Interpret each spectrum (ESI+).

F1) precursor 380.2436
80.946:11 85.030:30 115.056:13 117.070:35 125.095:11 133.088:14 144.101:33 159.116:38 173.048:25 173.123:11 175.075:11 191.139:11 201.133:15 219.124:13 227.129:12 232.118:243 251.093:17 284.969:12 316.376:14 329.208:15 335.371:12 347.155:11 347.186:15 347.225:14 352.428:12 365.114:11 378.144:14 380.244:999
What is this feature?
Candidate ion formulas, none certain: C21H34NO5+, score 0.60. Assuming C21H34NO5+: fragment formulas: 251.093 C13H15O5+, 232.118 C10H18NO5+, 227.129 C12H19O4+, 219.124 C10H19O5+, 175.075 C11H11O2+, 159.116 C12H15+, 125.095 C8H13O+, 117.070 C9H9+, 115.056 C9H7+, 85.030 C4H5O2+. Retention 347 s.

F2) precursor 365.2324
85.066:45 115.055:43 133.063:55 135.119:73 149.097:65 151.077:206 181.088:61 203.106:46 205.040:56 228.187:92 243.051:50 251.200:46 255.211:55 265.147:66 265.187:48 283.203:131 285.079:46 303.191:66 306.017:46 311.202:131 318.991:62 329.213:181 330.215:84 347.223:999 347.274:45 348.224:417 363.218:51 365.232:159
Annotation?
[M+H]+ of C21H32O5; best candidate, uncertain: Tetrahydrocortisone, CC12CCC(O)CC1CCC1C2C(=O)CC2(C)C1CCC2(O)C(=O)CO. Retention 347 s.
Peak formulas, by exact mass: m/z 115.055 C9H7+ | m/z 149.097 C10H13O+ | m/z 151.077 C9H11O2+ | m/z 203.106 C13H15O2+ (loss of C8H18O3) | m/z 251.200 C16H27O2+ (loss of C5H6O3) | m/z 255.211 C19H27+ (loss of C2H6O5) | m/z 311.202 C21H27O2+ (loss of 3 H2O) | m/z 329.213 C21H29O3+ (loss of 2 H2O) | m/z 347.223 C21H31O4+ (loss of H2O) | m/z 365.232 C21H33O5+ precursor
Possible structures for C21H32O5 [M+H]+ (probability): Tetrahydrocortisone, CC12CCC(O)CC1CCC1C2C(=O)CC2(C)C1CCC2(O)C(=O)CO 0.56 | CC(O)C1CCC2(O)C3=CC(=O)C4CC(O)C(O)CC4(C)C3CCC12C 0.18 | CC(O)C1CCC(=O)C23CC(=O)C4CC(O)C(O)CC4(C)C2CCC13C 0.03 | none of these 0.23

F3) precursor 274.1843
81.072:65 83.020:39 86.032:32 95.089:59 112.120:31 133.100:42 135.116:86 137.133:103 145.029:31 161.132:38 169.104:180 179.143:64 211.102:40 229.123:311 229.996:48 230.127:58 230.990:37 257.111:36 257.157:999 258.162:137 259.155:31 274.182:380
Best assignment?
Best ion formula, uncertain: C14H28NO2S+. Retention 350 s.
Peak formulas, by exact mass: m/z 133.100 C10H13+ (loss of C4H15NO2S) | m/z 135.116 C10H15+ (loss of C4H13NO2S) | m/z 137.133 C10H17+ (loss of C4H11NO2S) | m/z 169.104 C10H17S+ (loss of C4H11NO2) | m/z 179.143 C12H19O+ (loss of C2H9NOS) | m/z 257.157 C14H25O2S+ (loss of NH3) | m/z 274.182 C14H28NO2S+ precursor

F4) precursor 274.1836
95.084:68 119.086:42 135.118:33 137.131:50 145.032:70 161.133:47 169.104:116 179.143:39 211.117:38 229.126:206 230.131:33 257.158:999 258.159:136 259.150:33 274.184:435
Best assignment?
Best ion formula, uncertain: C14H28NO2S+. Retention 352 s.
Peak formulas, by exact mass: m/z 95.084 C7H11+ (loss of C7H17NO2S) | m/z 119.086 C9H11+ (loss of C5H17NO2S) | m/z 145.032 C6H9O2S+ (loss of C8H19N) | m/z 161.133 C12H17+ (loss of C2H11NO2S) | m/z 169.104 C10H17S+ (loss of C4H11NO2) | m/z 229.126 C12H21O2S+ (loss of C2H7N) | m/z 257.158 C14H25O2S+ (loss of NH3) | m/z 274.184 C14H28NO2S+ precursor

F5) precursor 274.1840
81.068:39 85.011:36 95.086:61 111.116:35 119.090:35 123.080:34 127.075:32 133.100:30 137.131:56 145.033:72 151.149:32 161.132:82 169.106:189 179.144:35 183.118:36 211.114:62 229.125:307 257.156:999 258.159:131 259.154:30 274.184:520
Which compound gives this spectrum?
Best ion formula, uncertain: C14H28NO2S+. Retention 353 s.
Peak formulas, by exact mass: m/z 95.086 C7H11+ (loss of C7H17NO2S) | m/z 145.033 C6H9O2S+ (loss of C8H19N) | m/z 161.132 C12H17+ (loss of C2H11NO2S) | m/z 169.106 C10H17S+ (loss of C4H11NO2) | m/z 211.114 C12H19OS+ (loss of C2H9NO) | m/z 229.125 C12H21O2S+ (loss of C2H7N) | m/z 257.156 C14H25O2S+ (loss of NH3) | m/z 274.184 C14H28NO2S+ precursor

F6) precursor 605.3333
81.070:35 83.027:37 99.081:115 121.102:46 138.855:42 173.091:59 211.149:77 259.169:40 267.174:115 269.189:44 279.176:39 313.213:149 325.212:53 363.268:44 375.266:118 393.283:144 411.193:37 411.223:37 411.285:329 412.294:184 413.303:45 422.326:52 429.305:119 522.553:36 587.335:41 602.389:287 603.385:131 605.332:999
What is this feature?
Best ion formula, uncertain: C33H49O10+. Retention 358 s.

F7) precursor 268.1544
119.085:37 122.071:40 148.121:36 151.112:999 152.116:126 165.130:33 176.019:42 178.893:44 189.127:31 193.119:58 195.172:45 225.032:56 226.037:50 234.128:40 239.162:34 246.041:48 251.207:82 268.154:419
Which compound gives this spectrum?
Best ion formula, uncertain: C14H22NO4+. A better scan would help confirm this. Retention 363 s.
Peak formulas, by exact mass: m/z 151.112 C10H15O+ (loss of C4H7NO3) | m/z 268.154 C14H22NO4+ precursor

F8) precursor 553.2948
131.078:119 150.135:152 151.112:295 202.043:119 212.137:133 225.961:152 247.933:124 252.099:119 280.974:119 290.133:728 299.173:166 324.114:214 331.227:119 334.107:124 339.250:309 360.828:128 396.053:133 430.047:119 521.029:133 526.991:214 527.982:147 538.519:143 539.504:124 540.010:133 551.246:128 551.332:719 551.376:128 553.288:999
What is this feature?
Not annotated. Retention 364 s.

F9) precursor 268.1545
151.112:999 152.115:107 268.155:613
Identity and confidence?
Best ion formula, uncertain: C14H22NO4+. A better scan would help confirm this. Retention 365 s.
Peak formulas, by exact mass: m/z 151.112 C10H15O+ (loss of C4H7NO3) | m/z 268.155 C14H22NO4+ precursor

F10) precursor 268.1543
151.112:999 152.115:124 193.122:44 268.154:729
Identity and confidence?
Best ion formula, uncertain: C14H22NO4+. A better scan would help confirm this. Retention 366 s.
Peak formulas, by exact mass: m/z 151.112 C10H15O+ (loss of C4H7NO3) | m/z 193.122 C12H17O2+ (loss of C2H5NO2)

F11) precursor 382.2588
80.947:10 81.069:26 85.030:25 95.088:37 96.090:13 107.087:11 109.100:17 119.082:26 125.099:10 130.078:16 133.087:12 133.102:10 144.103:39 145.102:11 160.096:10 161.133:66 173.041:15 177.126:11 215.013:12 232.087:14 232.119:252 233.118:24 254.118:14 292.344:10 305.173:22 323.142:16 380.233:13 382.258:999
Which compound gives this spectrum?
Best ion formula, uncertain: C21H36NO5+. Retention 367 s.
Peak formulas, by exact mass: m/z 81.069 C6H9+ | m/z 109.100 C8H13+ | m/z 133.102 C10H13+ | m/z 144.103 C7H14NO2+ | m/z 145.102 C11H13+ | m/z 160.096 C7H14NO3+ | m/z 161.133 C12H17+ | m/z 232.119 C10H18NO5+ (loss of C11H18) | m/z 305.173 C18H25O4+ (loss of C3H11NO) | m/z 382.258 C21H36NO5+ precursor

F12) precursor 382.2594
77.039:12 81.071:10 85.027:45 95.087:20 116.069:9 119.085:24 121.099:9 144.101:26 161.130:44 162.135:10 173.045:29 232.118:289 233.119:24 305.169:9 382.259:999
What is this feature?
Ion C21H36NO5+, likely [M+H]+ of C21H35NO5; structure open. Retention 368 s.
Peak formulas, by exact mass: m/z 77.039 C6H5+ | m/z 85.027 C4H5O2+ | m/z 95.087 C7H11+ | m/z 119.085 C9H11+ | m/z 144.101 C7H14NO2+ | m/z 173.045 C7H9O5+ | m/z 232.118 C10H18NO5+ (loss of C11H18) | m/z 382.259 C21H36NO5+ precursor

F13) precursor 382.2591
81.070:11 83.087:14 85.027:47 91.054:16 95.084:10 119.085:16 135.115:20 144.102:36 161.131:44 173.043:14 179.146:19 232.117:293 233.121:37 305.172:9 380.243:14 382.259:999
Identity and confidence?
Ion C21H36NO5+, likely [M+H]+ of C21H35NO5; structure open. Retention 369 s.
Peak formulas, by exact mass: m/z 85.027 C4H5O2+ | m/z 91.054 C7H7+ | m/z 119.085 C9H11+ | m/z 144.102 C7H14NO2+ | m/z 161.131 C12H17+ | m/z 173.043 C7H9O5+ | m/z 232.117 C10H18NO5+ (loss of C11H18) | m/z 382.259 C21H36NO5+ precursor

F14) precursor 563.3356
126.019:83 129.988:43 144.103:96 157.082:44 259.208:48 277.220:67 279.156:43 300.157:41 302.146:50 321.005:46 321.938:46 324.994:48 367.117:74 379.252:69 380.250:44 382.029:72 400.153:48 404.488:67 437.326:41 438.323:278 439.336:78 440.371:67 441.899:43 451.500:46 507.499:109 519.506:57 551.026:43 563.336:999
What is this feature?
Small ions: 144.103 C7H14NO2+, 126.019 C5H4NO3+. Retention 370 s.

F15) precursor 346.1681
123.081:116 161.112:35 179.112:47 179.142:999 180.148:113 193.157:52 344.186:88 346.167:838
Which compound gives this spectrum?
Best ion formula, uncertain: C16H28NO5S+. A better scan would help confirm this. Retention 375 s.
Peak formulas, by exact mass: m/z 123.081 C8H11O+ | m/z 179.142 C12H19O+ (loss of C4H9NO4S) | m/z 193.157 C13H21O+ (loss of C3H7NO4S) | m/z 346.167 C16H28NO5S+ precursor

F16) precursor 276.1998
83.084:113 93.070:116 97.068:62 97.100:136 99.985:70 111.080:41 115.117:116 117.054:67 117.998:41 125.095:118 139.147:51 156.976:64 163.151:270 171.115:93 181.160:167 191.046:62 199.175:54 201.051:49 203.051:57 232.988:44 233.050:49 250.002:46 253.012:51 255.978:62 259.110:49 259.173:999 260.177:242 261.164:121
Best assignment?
Candidate ion formulas, none certain: C14H30NO2S+, score 0.52. If right, neutral C14H29NO2S, [M+H]+. Assuming C14H30NO2S+: fragment formulas: 259.173 C14H27O2S+, 181.160 C12H21O+, 139.147 C10H19+, 125.095 C8H13O+, 111.080 C7H11O+, 97.100 C7H13+, 93.070 C7H9+. Mass differences fit NH3 to 259.173. Retention 376 s.

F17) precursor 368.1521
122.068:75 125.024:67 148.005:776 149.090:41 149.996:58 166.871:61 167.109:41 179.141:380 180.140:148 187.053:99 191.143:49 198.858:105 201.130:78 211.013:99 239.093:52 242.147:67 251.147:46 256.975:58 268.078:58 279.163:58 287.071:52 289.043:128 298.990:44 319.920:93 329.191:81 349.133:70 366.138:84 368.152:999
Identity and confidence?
Ion C16H27NNaO5S+, likely [M+Na]+ of C16H27NO5S; structure open. This ion alone may not settle the call. Retention 377 s.
Peak formulas, by exact mass: m/z 125.024 C6H5O3+ | m/z 148.005 C2H7NNaO3S+ | m/z 179.141 C10H20NaO+ (loss of C6H7NO4S) | m/z 191.143 C13H19O+ (loss of C3H8NNaO4S) | m/z 201.130 C11H21OS+ (loss of C5H6NNaO4) | m/z 239.093 C12H15O5+ (loss of C4H12NNaS) | m/z 251.147 C15H23OS+ (loss of CH4NNaO4) | m/z 368.152 C16H27NNaO5S+ precursor

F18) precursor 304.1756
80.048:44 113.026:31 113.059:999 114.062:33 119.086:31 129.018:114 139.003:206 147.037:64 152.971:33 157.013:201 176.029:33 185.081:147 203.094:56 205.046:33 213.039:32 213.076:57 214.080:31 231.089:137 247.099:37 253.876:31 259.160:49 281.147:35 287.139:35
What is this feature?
Best ion formula, uncertain: C14H26NO6+. Retention 382 s.
Peak formulas, by exact mass: m/z 113.059 C6H9O2+ (loss of C8H17NO4) | m/z 129.018 C5H5O4+ (loss of C9H21NO2) | m/z 157.013 C6H5O5+ (loss of C8H21NO) | m/z 185.081 C9H13O4+ (loss of C5H13NO2)
Possible structures for C14H22O6 [M+NH4]+ (probability): C=C(C)C(=O)OCCOCCOCCOC(=O)C(=C)C 0.30 | none of these 0.70

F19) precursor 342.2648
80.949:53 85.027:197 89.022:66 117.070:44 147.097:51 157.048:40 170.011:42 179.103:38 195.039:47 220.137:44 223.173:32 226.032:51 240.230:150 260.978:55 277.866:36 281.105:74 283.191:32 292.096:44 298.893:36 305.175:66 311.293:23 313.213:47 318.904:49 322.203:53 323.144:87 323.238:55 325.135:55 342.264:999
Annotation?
The ion is C19H36NO4+. A better scan would help confirm this. Retention 390 s.

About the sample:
Organism or sample type: Mus musculus
Acquired on: Bruker impact HD (Q-TOF)
Preparation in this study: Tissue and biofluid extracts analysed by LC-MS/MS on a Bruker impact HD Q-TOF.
This injection: treatment: poly(I:C) (maternal immune stimulation); time: embryonic day 17.5; material: urine
Study: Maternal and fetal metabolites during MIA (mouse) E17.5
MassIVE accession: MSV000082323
